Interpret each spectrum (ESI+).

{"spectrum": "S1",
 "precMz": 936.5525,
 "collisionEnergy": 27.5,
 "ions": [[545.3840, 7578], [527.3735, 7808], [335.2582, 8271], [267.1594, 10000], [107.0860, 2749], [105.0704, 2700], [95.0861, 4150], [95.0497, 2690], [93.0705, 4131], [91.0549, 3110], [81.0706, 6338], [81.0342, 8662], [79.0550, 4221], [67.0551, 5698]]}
Fragments with one fitting formula: 107.0860 C8H11+, 105.0704 C8H9+, 95.0861 C7H11+, 95.0497 C6H7O+, 91.0549 C7H7+. Often a marker: 91.0549 (benzyl or tropylium); isomers are possible. Formula: undetermined. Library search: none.

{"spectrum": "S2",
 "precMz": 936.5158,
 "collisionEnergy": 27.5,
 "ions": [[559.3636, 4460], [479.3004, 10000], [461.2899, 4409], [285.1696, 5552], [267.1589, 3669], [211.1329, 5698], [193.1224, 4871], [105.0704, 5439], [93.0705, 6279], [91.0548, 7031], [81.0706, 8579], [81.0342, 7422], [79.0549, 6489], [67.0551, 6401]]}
Ion formula probably C45H78NO19+. Estimated probability 0.63.
Peak assignments: 67.0551 C5H7+ | 79.0549 C6H7+ | 81.0342 C5H5O+ | 81.0706 C6H9+ | 91.0548 C7H7+ | 93.0705 C7H9+ | 105.0704 C8H9+ | 193.1224 C12H17O2+ | 211.1329 C12H19O3+ | 267.1589 C15H23O4+ | 285.1696 C15H25O5+ | 461.2899 C27H41O6+ | 479.3004 C27H43O7+ | 559.3636 C33H51O7+

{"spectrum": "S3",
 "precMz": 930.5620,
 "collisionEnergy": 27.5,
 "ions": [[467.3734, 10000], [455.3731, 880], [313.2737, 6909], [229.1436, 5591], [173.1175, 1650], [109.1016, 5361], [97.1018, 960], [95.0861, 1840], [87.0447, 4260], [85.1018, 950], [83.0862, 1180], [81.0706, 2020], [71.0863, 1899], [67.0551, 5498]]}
Ion C44H84NO19+, likely [M+NH4]+ of C44H80O19; structure open. Estimated probability 0.82.
Peak assignments: 67.0551 C5H7+ | 71.0863 C5H11+ | 81.0706 C6H9+ | 83.0862 C6H11+ | 85.1018 C6H13+ | 87.0447 C4H7O2+ | 95.0861 C7H11+ | 97.1018 C7H13+ | 109.1016 C8H13+ | 173.1175 C9H17O3+ | 229.1436 C12H21O4+ | 313.2737 C19H37O3+ | 455.3731 C27H51O5+ | 467.3734 C28H51O5+

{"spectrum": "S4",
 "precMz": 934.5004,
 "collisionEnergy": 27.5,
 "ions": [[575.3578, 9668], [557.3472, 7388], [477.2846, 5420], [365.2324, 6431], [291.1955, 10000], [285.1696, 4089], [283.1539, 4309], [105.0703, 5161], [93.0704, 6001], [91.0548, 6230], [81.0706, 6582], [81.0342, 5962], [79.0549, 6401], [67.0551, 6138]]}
Ion C45H76NO19+, likely [M+NH4]+ of C45H72O19; structure open. Estimated probability 0.81.
Peak assignments: 67.0551 C5H7+ | 79.0549 C6H7+ | 81.0342 C5H5O+ | 81.0706 C6H9+ | 91.0548 C7H7+ | 93.0704 C7H9+ | 105.0703 C8H9+ | 283.1539 C15H23O5+ | 285.1696 C15H25O5+ | 291.1955 C18H27O3+ | 365.2324 C21H33O5+ | 477.2846 C27H41O7+ | 557.3472 C33H49O7+ | 575.3578 C33H51O8+

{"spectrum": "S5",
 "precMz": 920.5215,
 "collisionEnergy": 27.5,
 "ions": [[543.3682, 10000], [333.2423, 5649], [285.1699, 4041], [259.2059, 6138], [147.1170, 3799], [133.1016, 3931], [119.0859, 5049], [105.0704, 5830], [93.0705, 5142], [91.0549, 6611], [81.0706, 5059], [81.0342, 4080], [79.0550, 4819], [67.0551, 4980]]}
Ion C45H78NO18+, likely [M+NH4]+ of C45H74O18; structure open. Estimated probability 0.81.
Peak assignments: 67.0551 C5H7+ | 79.0550 C6H7+ | 81.0342 C5H5O+ | 81.0706 C6H9+ | 91.0549 C7H7+ | 93.0705 C7H9+ | 105.0704 C8H9+ | 119.0859 C9H11+ | 133.1016 C10H13+ | 147.1170 C11H15+ | 259.2059 C18H27O+ | 285.1699 C15H25O5+ | 333.2423 C21H33O3+ | 543.3682 C33H51O6+

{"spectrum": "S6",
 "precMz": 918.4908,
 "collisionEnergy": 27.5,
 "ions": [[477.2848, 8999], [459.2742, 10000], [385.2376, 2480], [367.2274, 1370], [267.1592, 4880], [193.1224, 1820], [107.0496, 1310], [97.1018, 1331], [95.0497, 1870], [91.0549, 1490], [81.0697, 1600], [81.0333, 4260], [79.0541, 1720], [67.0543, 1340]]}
Fragments with one fitting formula: 107.0496 C7H7O+, 97.1018 C7H13+, 95.0497 C6H7O+, 81.0697 C6H9+, 81.0333 C5H5O+, 79.0541 C6H7+, 67.0543 C5H7+. Formula: undetermined. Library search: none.

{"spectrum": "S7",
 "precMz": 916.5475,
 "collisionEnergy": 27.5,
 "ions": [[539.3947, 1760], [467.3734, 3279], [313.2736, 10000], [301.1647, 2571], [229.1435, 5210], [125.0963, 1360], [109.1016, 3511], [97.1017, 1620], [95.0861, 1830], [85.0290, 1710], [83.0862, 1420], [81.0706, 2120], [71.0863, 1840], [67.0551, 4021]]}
Fragments with one fitting formula: 125.0963 C8H13O+, 109.1016 C8H13+, 97.1017 C7H13+, 95.0861 C7H11+, 85.0290 C4H5O2+. Formula: undetermined. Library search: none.

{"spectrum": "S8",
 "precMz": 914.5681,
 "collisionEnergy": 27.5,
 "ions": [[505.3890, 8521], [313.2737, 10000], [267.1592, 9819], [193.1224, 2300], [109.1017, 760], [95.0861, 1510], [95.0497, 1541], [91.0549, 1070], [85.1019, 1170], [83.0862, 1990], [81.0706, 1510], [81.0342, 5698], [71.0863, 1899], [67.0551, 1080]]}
Fragments with one fitting formula: 109.1017 C8H13+, 95.0861 C7H11+, 95.0497 C6H7O+, 91.0549 C7H7+. Formula: undetermined. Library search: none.

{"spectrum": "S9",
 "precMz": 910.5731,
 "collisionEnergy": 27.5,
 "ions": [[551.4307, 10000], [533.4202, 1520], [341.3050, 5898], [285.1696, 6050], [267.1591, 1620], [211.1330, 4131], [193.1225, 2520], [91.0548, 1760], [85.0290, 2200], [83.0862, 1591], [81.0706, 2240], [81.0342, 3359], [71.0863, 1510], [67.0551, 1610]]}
Ion C45H84NO17+, likely [M+NH4]+ of C45H80O17; structure open. Estimated probability 0.81.
Peak assignments: 67.0551 C5H7+ | 71.0863 C5H11+ | 81.0342 C5H5O+ | 81.0706 C6H9+ | 83.0862 C6H11+ | 85.0290 C4H5O2+ | 91.0548 C7H7+ | 193.1225 C12H17O2+ | 211.1330 C12H19O3+ | 267.1591 C15H23O4+ | 285.1696 C15H25O5+ | 341.3050 C21H41O3+ | 533.4202 C33H57O5+ | 551.4307 C33H59O6+

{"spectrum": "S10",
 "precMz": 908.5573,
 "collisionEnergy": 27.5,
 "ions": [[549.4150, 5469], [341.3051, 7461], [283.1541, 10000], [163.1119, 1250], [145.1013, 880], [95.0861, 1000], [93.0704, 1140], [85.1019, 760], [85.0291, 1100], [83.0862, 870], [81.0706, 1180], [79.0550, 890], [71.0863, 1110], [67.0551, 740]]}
Ion C45H82NO17+, likely [M+NH4]+ of C45H78O17; structure open. Estimated probability 0.77.
Peak assignments: 67.0551 C5H7+ | 71.0863 C5H11+ | 79.0550 C6H7+ | 81.0706 C6H9+ | 83.0862 C6H11+ | 85.0291 C4H5O2+ | 85.1019 C6H13+ | 93.0704 C7H9+ | 95.0861 C7H11+ | 145.1013 C11H13+ | 163.1119 C11H15O+ | 283.1541 C15H23O5+ | 341.3051 C21H41O3+ | 549.4150 C33H57O6+

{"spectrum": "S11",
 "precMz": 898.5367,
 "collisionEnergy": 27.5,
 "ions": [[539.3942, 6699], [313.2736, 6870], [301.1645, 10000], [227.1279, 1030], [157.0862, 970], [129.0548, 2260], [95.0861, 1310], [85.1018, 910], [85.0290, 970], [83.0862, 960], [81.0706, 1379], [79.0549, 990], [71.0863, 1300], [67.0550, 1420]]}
Ion C43H80NO18+, likely [M+NH4]+ of C43H76O18; structure open. Estimated probability 0.90.
Peak assignments: 67.0550 C5H7+ | 71.0863 C5H11+ | 79.0549 C6H7+ | 81.0706 C6H9+ | 83.0862 C6H11+ | 85.0290 C4H5O2+ | 85.1018 C6H13+ | 95.0861 C7H11+ | 129.0548 C6H9O3+ | 157.0862 C8H13O3+ | 227.1279 C12H19O4+ | 301.1645 C15H25O6+ | 313.2736 C19H37O3+ | 539.3942 C31H55O7+

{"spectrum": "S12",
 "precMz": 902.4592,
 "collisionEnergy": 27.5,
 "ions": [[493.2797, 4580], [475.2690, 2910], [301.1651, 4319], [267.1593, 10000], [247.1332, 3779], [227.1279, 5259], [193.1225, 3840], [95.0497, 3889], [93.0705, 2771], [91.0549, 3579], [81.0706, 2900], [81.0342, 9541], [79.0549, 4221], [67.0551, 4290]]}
Fragments with one fitting formula: 95.0497 C6H7O+, 93.0705 C7H9+, 91.0549 C7H7+. Often a marker: 91.0549 (benzyl or tropylium); isomers are possible. Formula: undetermined. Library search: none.

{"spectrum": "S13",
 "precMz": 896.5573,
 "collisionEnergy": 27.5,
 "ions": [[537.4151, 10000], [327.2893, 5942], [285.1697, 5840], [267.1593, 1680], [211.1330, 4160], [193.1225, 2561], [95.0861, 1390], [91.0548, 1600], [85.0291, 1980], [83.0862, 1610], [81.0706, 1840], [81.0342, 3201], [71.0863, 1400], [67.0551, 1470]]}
Ion formula probably C44H82NO17+.
Peak assignments: 67.0551 C5H7+ | 71.0863 C5H11+ | 81.0342 C5H5O+ | 81.0706 C6H9+ | 83.0862 C6H11+ | 85.0291 C4H5O2+ | 91.0548 C7H7+ | 95.0861 C7H11+ | 193.1225 C12H17O2+ | 211.1330 C12H19O3+ | 267.1593 C15H23O4+ | 285.1697 C15H25O5+ | 327.2893 C20H39O3+ | 537.4151 C32H57O6+

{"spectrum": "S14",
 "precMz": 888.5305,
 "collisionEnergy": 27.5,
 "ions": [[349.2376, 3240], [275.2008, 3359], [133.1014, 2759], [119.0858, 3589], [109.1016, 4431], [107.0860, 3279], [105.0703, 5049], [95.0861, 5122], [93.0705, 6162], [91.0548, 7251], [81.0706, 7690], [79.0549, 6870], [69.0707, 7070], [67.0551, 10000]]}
Fragments with one fitting formula: 133.1014 C10H13+, 119.0858 C9H11+, 109.1016 C8H13+, 107.0860 C8H11+, 105.0703 C8H9+, 95.0861 C7H11+, 93.0705 C7H9+, 91.0548 C7H7+. Often a marker: 91.0548 (benzyl or tropylium); isomers are possible. Formula: undetermined. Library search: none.

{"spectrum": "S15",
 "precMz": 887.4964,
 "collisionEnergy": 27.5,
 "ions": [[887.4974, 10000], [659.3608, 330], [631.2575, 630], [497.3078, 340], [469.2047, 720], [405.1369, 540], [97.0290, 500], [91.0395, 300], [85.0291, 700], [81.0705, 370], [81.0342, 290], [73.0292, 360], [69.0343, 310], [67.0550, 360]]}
Ion C43H76NaO17+, likely [M+Na]+ of C43H76O17; structure open. Estimated probability 0.76.
Peak assignments: 67.0550 C5H7+ | 69.0343 C4H5O+ | 73.0292 C3H5O2+ | 81.0342 C5H5O+ | 81.0705 C6H9+ | 85.0291 C4H5O2+ | 91.0395 C3H7O3+ | 97.0290 C5H5O2+ | 405.1369 C15H26NaO11+ | 469.2047 C21H34NaO10+ | 631.2575 C27H44NaO15+ | 659.3608 C31H56NaO13+ | 887.4974 precursor

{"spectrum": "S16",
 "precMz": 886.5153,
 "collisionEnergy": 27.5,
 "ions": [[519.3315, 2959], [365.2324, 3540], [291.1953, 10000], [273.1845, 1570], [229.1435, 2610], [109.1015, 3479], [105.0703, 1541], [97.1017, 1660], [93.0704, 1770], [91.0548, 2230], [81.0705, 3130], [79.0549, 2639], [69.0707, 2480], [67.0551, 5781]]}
Ion C45H76NO16+, likely [M+NH4]+ of C45H72O16; structure open. Estimated probability 0.81.
Peak assignments: 67.0551 C5H7+ | 69.0707 C5H9+ | 79.0549 C6H7+ | 81.0705 C6H9+ | 91.0548 C7H7+ | 93.0704 C7H9+ | 97.1017 C7H13+ | 105.0703 C8H9+ | 109.1015 C8H13+ | 229.1435 C12H21O4+ | 273.1845 C18H25O2+ | 291.1953 C18H27O3+ | 365.2324 C21H33O5+ | 519.3315 C30H47O7+

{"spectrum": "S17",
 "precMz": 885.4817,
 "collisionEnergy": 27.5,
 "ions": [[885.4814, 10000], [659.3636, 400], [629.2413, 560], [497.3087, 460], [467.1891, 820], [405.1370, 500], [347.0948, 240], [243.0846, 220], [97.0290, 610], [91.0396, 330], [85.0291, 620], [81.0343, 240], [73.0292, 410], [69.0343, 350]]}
Ion C43H74NaO17+, likely [M+Na]+ of C43H74O17; structure open. Estimated probability 0.81.
Peak assignments: 69.0343 C4H5O+ | 73.0292 C3H5O2+ | 81.0343 C5H5O+ | 85.0291 C4H5O2+ | 91.0396 C3H7O3+ | 97.0290 C5H5O2+ | 243.0846 C9H16NaO6+ | 347.0948 C12H20NaO10+ | 405.1370 C15H26NaO11+ | 467.1891 C21H32NaO10+ | 497.3087 C25H46NaO8+ | 629.2413 C27H42NaO15+ | 885.4814 precursor

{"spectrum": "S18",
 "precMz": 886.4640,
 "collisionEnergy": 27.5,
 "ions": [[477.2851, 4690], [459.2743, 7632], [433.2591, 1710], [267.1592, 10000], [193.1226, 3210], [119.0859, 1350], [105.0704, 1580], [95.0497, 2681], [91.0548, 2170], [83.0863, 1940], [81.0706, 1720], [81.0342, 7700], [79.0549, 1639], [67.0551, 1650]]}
Fragments with one fitting formula: 119.0859 C9H11+, 105.0704 C8H9+, 95.0497 C6H7O+, 91.0548 C7H7+. Often a marker: 91.0548 (benzyl or tropylium); isomers are possible. Formula: undetermined. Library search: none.

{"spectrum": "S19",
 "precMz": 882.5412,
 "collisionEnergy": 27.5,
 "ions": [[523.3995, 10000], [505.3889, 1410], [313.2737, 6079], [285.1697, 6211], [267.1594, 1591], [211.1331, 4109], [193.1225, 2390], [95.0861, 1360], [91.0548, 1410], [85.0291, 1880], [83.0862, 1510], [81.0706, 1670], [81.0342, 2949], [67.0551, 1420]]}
Ion C43H80NO17+, likely [M+NH4]+ of C43H76O17; structure open. Estimated probability 0.81.
Peak assignments: 67.0551 C5H7+ | 81.0342 C5H5O+ | 81.0706 C6H9+ | 83.0862 C6H11+ | 85.0291 C4H5O2+ | 91.0548 C7H7+ | 95.0861 C7H11+ | 193.1225 C12H17O2+ | 211.1331 C12H19O3+ | 267.1594 C15H23O4+ | 285.1697 C15H25O5+ | 313.2737 C19H37O3+ | 505.3889 C31H53O5+ | 523.3995 C31H55O6+

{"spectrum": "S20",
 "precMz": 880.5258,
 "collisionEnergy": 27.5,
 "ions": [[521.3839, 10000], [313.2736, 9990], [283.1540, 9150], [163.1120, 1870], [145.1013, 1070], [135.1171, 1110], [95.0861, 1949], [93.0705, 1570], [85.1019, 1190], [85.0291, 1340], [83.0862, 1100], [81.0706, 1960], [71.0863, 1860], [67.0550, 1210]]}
Ion C43H78NO17+, likely [M+NH4]+ of C43H74O17; structure open. Estimated probability 0.77.
Peak assignments: 67.0550 C5H7+ | 71.0863 C5H11+ | 81.0706 C6H9+ | 83.0862 C6H11+ | 85.0291 C4H5O2+ | 85.1019 C6H13+ | 93.0705 C7H9+ | 95.0861 C7H11+ | 135.1171 C10H15+ | 145.1013 C11H13+ | 163.1120 C11H15O+ | 283.1540 C15H23O5+ | 313.2736 C19H37O3+ | 521.3839 C31H53O6+

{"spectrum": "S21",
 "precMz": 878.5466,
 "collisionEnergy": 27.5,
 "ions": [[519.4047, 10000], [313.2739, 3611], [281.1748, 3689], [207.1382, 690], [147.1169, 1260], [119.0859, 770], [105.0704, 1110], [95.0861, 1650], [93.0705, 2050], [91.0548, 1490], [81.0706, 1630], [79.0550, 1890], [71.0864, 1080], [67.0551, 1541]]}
Ion C44H80NO16+, likely [M+NH4]+ of C44H76O16; structure open. Estimated probability 0.77.
Peak assignments: 67.0551 C5H7+ | 71.0864 C5H11+ | 79.0550 C6H7+ | 81.0706 C6H9+ | 91.0548 C7H7+ | 93.0705 C7H9+ | 95.0861 C7H11+ | 105.0704 C8H9+ | 119.0859 C9H11+ | 147.1169 C11H15+ | 207.1382 C13H19O2+ | 281.1748 C16H25O4+ | 313.2739 C19H37O3+ | 519.4047 C32H55O5+

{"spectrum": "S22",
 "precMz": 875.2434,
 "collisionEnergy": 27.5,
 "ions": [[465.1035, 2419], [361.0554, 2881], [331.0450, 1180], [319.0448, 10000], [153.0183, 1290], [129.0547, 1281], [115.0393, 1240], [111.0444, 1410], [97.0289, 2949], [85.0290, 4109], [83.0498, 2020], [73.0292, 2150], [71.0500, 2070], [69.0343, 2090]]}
Fragments with one fitting formula: 153.0183 C7H5O4+, 129.0547 C6H9O3+, 115.0393 C5H7O3+, 111.0444 C6H7O2+, 97.0289 C5H5O2+, 85.0290 C4H5O2+. Formula: undetermined. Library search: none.

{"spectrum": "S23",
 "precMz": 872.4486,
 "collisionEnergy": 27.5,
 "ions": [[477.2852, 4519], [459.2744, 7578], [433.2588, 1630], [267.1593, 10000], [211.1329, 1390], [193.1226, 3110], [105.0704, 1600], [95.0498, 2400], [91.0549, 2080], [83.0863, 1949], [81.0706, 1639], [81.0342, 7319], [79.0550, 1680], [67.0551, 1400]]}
Fragments with one fitting formula: 105.0704 C8H9+, 95.0498 C6H7O+. Formula: undetermined. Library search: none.

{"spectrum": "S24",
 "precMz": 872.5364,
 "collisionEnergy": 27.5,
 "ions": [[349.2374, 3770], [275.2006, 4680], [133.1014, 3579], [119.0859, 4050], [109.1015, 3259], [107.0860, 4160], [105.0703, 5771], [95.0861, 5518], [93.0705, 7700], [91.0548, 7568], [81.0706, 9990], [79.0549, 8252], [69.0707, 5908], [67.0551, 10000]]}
Fragments with one fitting formula: 133.1014 C10H13+, 119.0859 C9H11+, 109.1015 C8H13+, 107.0860 C8H11+, 105.0703 C8H9+, 95.0861 C7H11+, 93.0705 C7H9+, 91.0548 C7H7+. Often a marker: 91.0548 (benzyl or tropylium); isomers are possible. Formula: undetermined. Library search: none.

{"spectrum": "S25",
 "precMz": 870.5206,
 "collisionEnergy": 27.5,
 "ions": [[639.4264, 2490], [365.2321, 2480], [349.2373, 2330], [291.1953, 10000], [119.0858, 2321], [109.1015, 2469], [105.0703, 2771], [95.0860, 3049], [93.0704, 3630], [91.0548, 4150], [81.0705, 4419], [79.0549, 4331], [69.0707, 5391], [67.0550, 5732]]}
Fragments with one fitting formula: 119.0858 C9H11+, 109.1015 C8H13+, 105.0703 C8H9+, 95.0860 C7H11+, 93.0704 C7H9+, 91.0548 C7H7+. Often a marker: 91.0548 (benzyl or tropylium); isomers are possible. Formula: undetermined. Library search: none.

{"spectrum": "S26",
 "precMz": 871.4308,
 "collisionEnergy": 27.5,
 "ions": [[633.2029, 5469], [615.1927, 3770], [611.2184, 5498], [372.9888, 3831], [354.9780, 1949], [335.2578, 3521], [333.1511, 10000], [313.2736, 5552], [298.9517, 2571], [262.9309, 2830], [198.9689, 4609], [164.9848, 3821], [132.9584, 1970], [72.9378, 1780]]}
Formula: undetermined. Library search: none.

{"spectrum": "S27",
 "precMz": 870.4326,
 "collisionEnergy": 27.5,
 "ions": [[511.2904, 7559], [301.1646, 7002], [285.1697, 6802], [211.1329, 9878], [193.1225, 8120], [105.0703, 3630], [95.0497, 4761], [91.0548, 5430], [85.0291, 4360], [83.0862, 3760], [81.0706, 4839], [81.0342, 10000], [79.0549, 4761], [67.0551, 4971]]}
Ion formula probably C39H68NO20+.
Peak assignments: 67.0551 C5H7+ | 79.0549 C6H7+ | 81.0342 C5H5O+ | 81.0706 C6H9+ | 83.0862 C6H11+ | 85.0291 C4H5O2+ | 91.0548 C7H7+ | 95.0497 C6H7O+ | 105.0703 C8H9+ | 193.1225 C12H17O2+ | 211.1329 C12H19O3+ | 285.1697 C15H25O5+ | 301.1646 C15H25O6+ | 511.2904 C27H43O9+

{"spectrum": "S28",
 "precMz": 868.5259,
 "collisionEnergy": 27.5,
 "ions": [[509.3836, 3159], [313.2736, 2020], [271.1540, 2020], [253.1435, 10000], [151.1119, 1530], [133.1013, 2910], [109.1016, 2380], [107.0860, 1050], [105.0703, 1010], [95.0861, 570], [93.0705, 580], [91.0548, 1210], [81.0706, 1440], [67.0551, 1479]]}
Fragments with one fitting formula: 151.1119 C10H15O+, 133.1013 C10H13+, 109.1016 C8H13+, 107.0860 C8H11+, 105.0703 C8H9+, 95.0861 C7H11+, 93.0705 C7H9+, 91.0548 C7H7+. Formula: undetermined. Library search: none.

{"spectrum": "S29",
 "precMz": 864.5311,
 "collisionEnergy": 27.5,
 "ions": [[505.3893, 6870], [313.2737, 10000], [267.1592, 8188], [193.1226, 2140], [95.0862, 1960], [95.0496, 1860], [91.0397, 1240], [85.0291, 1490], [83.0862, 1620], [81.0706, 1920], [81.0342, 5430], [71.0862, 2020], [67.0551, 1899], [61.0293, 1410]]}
Fragments with one fitting formula: 95.0496 C6H7O+. Formula: undetermined. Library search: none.

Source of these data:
Organism listed for the study: Syzygium hancei
Mass spectrometer: Q Exactive
Study: Reference metabolome of Syzygium hancei, several tissues, redundant spectra removed
